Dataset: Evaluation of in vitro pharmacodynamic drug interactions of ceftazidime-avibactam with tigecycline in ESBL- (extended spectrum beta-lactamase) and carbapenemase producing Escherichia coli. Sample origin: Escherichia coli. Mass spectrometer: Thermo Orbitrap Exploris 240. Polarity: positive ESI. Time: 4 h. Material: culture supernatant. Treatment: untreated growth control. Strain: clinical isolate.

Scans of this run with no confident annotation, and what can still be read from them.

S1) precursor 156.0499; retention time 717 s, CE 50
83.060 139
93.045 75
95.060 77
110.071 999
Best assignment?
Unknown. The spectrum may be mixed.

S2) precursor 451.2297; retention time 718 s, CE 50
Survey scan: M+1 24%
60.056 147
70.065 999 C4H8N+
84.045 416 C4H6NO+
102.055 122 C4H8NO2+
105.060 110
112.087 189 C5H10N3+
115.087 142 C5H11N2O+
119.114 120
120.081 432 C8H10N+
131.125 113
175.118 215 C6H15N4O2+
304.162 448
335.681 130
451.235 127
Identity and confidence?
Tentatively Arg-Glu-Phe, NC(N)=NCCCC(N)C(=O)NC(CCC(=O)O)C(=O)NC(Cc1ccccc1)C(=O)O or a related isomer (C20H30N6O6, [M+H]+). Class: Polypeptides.
Structure candidates for C20H30N6O6 [M+H]+, most likely first: 63% Arg-Glu-Phe, NC(N)=NCCCC(N)C(=O)NC(CCC(=O)O)C(=O)NC(Cc1ccccc1)C(=O)O; 37% not listed

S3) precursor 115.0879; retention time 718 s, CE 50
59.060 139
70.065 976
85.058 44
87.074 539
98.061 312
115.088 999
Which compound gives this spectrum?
Neutral losses: NH3 to 98.061. Small ions: 70.065 C4H8N+.

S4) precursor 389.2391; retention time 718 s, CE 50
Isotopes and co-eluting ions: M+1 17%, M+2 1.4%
84.081 999 C5H10N+
86.096 135 C5H12N+
101.107 42 C5H13N2+
129.102 426 C6H13N2O+
197.165 67 C11H21N2O+
Best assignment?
Tentatively Lys-Ile-Glu, CCC(C)C(NC(=O)C(N)CCCCN)C(=O)NC(CCC(=O)O)C(=O)O or a related isomer (C17H32N4O6, [M+H]+). Class: Polypeptides.
Structure candidates for C17H32N4O6 [M+H]+, most likely first: 30% Lys-Ile-Glu, CCC(C)C(NC(=O)C(N)CCCCN)C(=O)NC(CCC(=O)O)C(=O)O; 11% Lys-Leu-Glu, CC(C)CC(NC(=O)C(N)CCCCN)C(=O)NC(CCC(=O)O)C(=O)O; 59% not listed

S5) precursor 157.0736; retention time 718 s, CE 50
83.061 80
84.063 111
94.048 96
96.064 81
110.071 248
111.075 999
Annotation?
Small ions: 110.071 C5H8N3+, 83.061 C4H7N2+. The spectrum may be mixed.

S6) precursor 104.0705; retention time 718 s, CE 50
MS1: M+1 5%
56.049 999 C3H6N+ loss of CH4O2
57.033 66 C3H5O+ loss of CH5NO
58.065 78 C3H8N+ loss of CH2O2
61.011 494
74.060 49 C3H8NO+ loss of CH2O
87.044 44 C4H7O2+ loss of NH3
104.071 77 C4H10NO2+ (precursor)
What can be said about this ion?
Likely formula C4H9NO2 ([M+H]+, ion C4H10NO2+).
Structure candidates for C4H9NO2 [M+H]+, most likely first: 11% (3-aminooxetan-3-yl)methanol, NC1(CO)COC1; 89% not listed

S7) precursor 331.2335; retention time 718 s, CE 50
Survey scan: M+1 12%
56.049 46 C3H6N+
60.056 49
70.065 383 C4H8N+
72.081 93 C4H10N+
84.081 999 C5H10N+
86.096 117 C5H12N+
112.087 43 C5H10N3+
129.102 427 C6H13N2O+
152.144 40 C10H18N+
197.165 44 C11H21N2O+
211.156 68 C10H19N4O+
314.180 44
What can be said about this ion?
Tentatively Lys-Leu-Ala, CC(C)CC(NC(=O)C(N)CCCCN)C(=O)NC(C)C(=O)O or a related isomer (C15H30N4O4, [M+H]+).
Structure candidates for C15H30N4O4 [M+H]+, most likely first: 18% Lys-Ile-Ala, CCC(C)C(NC(=O)C(N)CCCCN)C(=O)NC(C)C(=O)O; 4% Lys-Leu-Ala, CC(C)CC(NC(=O)C(N)CCCCN)C(=O)NC(C)C(=O)O; 78% not listed

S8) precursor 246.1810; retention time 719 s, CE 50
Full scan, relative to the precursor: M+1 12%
84.081 999 C5H10N+
85.084 476
86.087 126
Which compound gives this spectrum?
Tentatively Lysylvaline, CC(C)C(NC(=O)C(N)CCCCN)C(=O)O or a related isomer (C11H23N3O3, [M+H]+). Class: Carboxylic acids and derivatives.
Structure candidates for C11H23N3O3 [M+H]+, most likely first: 12% Lysylvaline, CC(C)C(NC(=O)C(N)CCCCN)C(=O)O; 88% not listed

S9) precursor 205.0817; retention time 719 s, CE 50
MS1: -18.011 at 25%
57.910 55
63.030 70
67.073 52
84.044 999 C4H6NO+
84.081 80 C5H10N+
102.055 289 C4H8NO2+
130.050 510 C5H8NO3+ loss of C2H5NO2
148.061 234 C5H10NO4+ loss of C2H3NO
170.046 136
Identity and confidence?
Tentatively glycyl-glutamate, NCC(=O)NC(CCC(=O)O)C(=O)O or a related isomer (C7H12N2O5, [M+H]+). Class: Carboxylic acids and derivatives.
Structure candidates for C7H12N2O5 [M+H]+, most likely first: 68% glycyl-glutamate, NCC(=O)NC(CCC(=O)O)C(=O)O; 32% not listed

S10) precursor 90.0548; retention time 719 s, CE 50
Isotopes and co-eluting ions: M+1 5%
44.049 999 C2H6N+ loss of CH2O2
Best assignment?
Likely formula C3H7NO2 ([M+H]+, ion C3H8NO2+).
Structure candidates for C3H7NO2 [M+H]+, most likely first: 5% Alanine, CC(N)C(=O)O; 5% Ethyl carbamate, CCOC(N)=O; 5% Sarcosine, CNCC(=O)O; 4% beta-Alanine, NCCC(=O)O; 81% not listed

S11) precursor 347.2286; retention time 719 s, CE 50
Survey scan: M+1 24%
84.081 999 C5H10N+
86.096 111 C5H12N+
101.107 40 C5H13N2+
129.102 520 C6H13N2O+
197.165 46 C11H21N2O+
Identity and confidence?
Tentatively Lys-Leu-Ser, CC(C)CC(NC(=O)C(N)CCCCN)C(=O)NC(CO)C(=O)O or a related isomer (C15H30N4O5, [M+H]+). Class: Polypeptides.
Structure candidates for C15H30N4O5 [M+H]+, most likely first: 21% Lys-Leu-Ser, CC(C)CC(NC(=O)C(N)CCCCN)C(=O)NC(CO)C(=O)O; 5% Lys-Ile-Ser, CCC(C)C(NC(=O)C(N)CCCCN)C(=O)NC(CO)C(=O)O; 74% not listed

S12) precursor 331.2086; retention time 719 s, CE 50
60.056 50
70.065 437 C4H8N+
72.080 96 C4H10N+
84.081 999 C5H10N+
86.096 97 C5H12N+
112.087 81 C5H10N3+
129.102 405 C6H13N2O+
197.165 63 C11H21N2O+
211.155 67 C10H19N4O+
331.210 74 C13H27N6O4+ (precursor)
Which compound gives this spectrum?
Likely formula C13H26N6O4 ([M+H]+, ion C13H27N6O4+). The spectrum may be mixed.
Structure candidates for C13H26N6O4 [M+H]+, most likely first: 10% Arg-Val-Gly, CC(C)C(NC(=O)C(N)CCCN=C(N)N)C(=O)NCC(=O)O; 90% not listed

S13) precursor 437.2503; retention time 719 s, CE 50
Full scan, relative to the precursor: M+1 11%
52.074 43
55.054 171 C4H7+
60.056 115
70.065 895 C4H8N+
72.081 999 C4H10N+
95.060 53 C5H7N2+
112.087 176 C5H10N3+
115.087 123 C5H11N2O+
116.070 74 C5H10NO2+
136.076 57 C8H10NO+
142.097 52 C6H12N3O+
158.093 54 C6H12N3O2+
175.119 166 C6H15N4O2+
185.103 57 C7H13N4O2+
211.156 48 C10H19N4O+
215.138 47 C10H19N2O3+
239.151 290 C11H19N4O2+
256.178 67
257.159 64
274.188 654 C11H24N5O3+
321.155 175 C15H21N4O4+
437.252 207 C20H33N6O5+ (precursor)
Identity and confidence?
Tentatively Val-Arg-Tyr, CC(C)C(N)C(=O)NC(CCCN=C(N)N)C(=O)NC(Cc1ccc(O)cc1)C(=O)O or a related isomer (C20H32N6O5, [M+H]+). Class: Polypeptides.
Structure candidates for C20H32N6O5 [M+H]+, most likely first: 29% Val-Arg-Tyr, CC(C)C(N)C(=O)NC(CCCN=C(N)N)C(=O)NC(Cc1ccc(O)cc1)C(=O)O; 71% not listed

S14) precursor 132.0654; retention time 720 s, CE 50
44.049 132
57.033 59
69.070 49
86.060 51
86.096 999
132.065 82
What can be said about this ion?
The ion is C5H10NO3+. Much of the strong signal is not assigned to this ion. The spectrum may be mixed.

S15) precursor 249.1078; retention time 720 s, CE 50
56.049 388 C3H6N+
70.065 106 C4H8N+
72.081 227 C4H10N+
74.060 999 C3H8NO+
81.936 89
84.044 430 C4H6NO+
84.081 914 C5H10N+
85.084 797
86.087 141
102.055 118 C4H8NO2+
110.071 229
130.050 109 C5H8NO3+
148.061 223 C5H10NO4+
Identity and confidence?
Tentatively Thr-Glu, CC(O)C(N)C(=O)NC(CCC(=O)O)C(=O)O or a related isomer (C9H16N2O6, [M+H]+). Class: Carboxylic acids and derivatives.
Structure candidates for C9H16N2O6 [M+H]+, most likely first: 52% Thr-Glu, CC(O)C(N)C(=O)NC(CCC(=O)O)C(=O)O; 5% gamma-glutamylthreonine, CC(O)C(NC(=O)CCC(N)C(=O)O)C(=O)O; 43% not listed

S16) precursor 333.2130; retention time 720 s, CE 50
58.065 407 C3H8N+
82.065 424 C5H8N+
86.096 999 C5H12N+
91.054 796 C7H7+
92.057 320
100.076 256 C5H10NO+
128.071 693 C6H10NO2+
130.851 126
143.118 441 C7H15N2O+
145.097 146 C6H13N2O2+
163.108 165 C6H15N2O3+
241.274 194
Best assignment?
Ion formula probably C14H29N4O5+.

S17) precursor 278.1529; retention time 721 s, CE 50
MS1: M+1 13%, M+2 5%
56.049 430 C3H6N+
61.011 261 C2H5S+
84.081 999 C5H10N+
104.053 247 C4H10NS+
129.102 191 C6H13N2O+
130.086 273 C6H12NO2+
147.113 180 C6H15N2O2+
What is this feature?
Tentatively methionyllysine, CSCCC(N)C(=O)NC(CCCCN)C(=O)O or a related isomer (C11H23N3O3S, [M+H]+). Class: Carboxylic acids and derivatives.
Structure candidates for C11H23N3O3S [M+H]+, most likely first: 66% methionyllysine, CSCCC(N)C(=O)NC(CCCCN)C(=O)O; 34% not listed

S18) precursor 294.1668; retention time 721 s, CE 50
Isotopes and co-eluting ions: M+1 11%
70.065 142 C4H8N+
81.045 173 C4H5N2+
83.061 147 C4H7N2+
84.081 638 C5H10N+
110.071 694 C5H8N3+
112.087 157 C5H10N3+
121.075 113 C7H9N2+
123.055 139 C6H7N2O+
145.985 129
155.082 140 C7H11N2O2+
207.124 326 C10H15N4O+ loss of C2H5N3O
234.136 209
235.119 999 C11H15N4O2+ loss of CH5N3
249.147 186
277.141 554 C12H17N6O2+ loss of NH3
294.166 529 C12H20N7O2+ (precursor)
Best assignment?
Ion formula probably C12H20N7O2+.

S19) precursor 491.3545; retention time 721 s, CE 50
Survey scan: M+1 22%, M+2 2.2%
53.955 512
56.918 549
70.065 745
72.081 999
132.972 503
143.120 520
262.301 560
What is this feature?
Ion formula probably C22H47N6O6+. This ion alone may not settle the call. Much of the strong signal is not assigned to this ion.

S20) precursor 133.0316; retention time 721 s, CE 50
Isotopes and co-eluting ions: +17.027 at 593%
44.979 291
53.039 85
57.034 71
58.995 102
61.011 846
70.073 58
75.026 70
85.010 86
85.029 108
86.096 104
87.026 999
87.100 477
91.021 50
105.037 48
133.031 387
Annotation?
Neutral losses: CH2O2 to 87.026, CH4S to 85.029. Small ions: 85.029 C4H5O2+, 57.034 C3H5O+, 53.039 C4H5+.

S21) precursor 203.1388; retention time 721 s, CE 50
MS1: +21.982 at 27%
57.998 210
86.096 999 C5H12N+
128.857 216
132.102 204 C6H14NO2+ loss of C3H5NO
Annotation?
Likely formula C9H18N2O3 ([M+H]+, ion C9H19N2O3+). Class: Carboxylic acids and derivatives.
Structure candidates for C9H18N2O3 [M+H]+, most likely first: 30% Ala-Ile, CCC(C)C(NC(=O)C(C)N)C(=O)O; 11% Ala-Leu, CC(C)CC(NC(=O)C(C)N)C(=O)O; 59% not listed

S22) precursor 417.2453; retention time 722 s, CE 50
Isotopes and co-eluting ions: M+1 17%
60.056 122
70.065 999 C4H8N+
71.049 55 C4H7O+
86.096 58 C5H12N+
112.087 201 C5H10N3+
115.087 42 C5H11N2O+
140.082 46 C6H10N3O+
241.130 135 C10H17N4O3+
287.134 76 C11H19N4O5+
304.161 205 C11H22N5O5+
400.221 53
417.245 223 C17H33N6O6+ (precursor)
Best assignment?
Tentatively Arg-Glu-Ile, CCC(C)C(NC(=O)C(CCC(=O)O)NC(=O)C(N)CCCN=C(N)N)C(=O)O or a related isomer (C17H32N6O6, [M+H]+). Class: Polypeptides.
Structure candidates for C17H32N6O6 [M+H]+, most likely first: 18% Arg-Glu-Ile, CCC(C)C(NC(=O)C(CCC(=O)O)NC(=O)C(N)CCCN=C(N)N)C(=O)O; 11% Arg-Glu-Leu, CC(C)CC(NC(=O)C(CCC(=O)O)NC(=O)C(N)CCCN=C(N)N)C(=O)O; 71% not listed
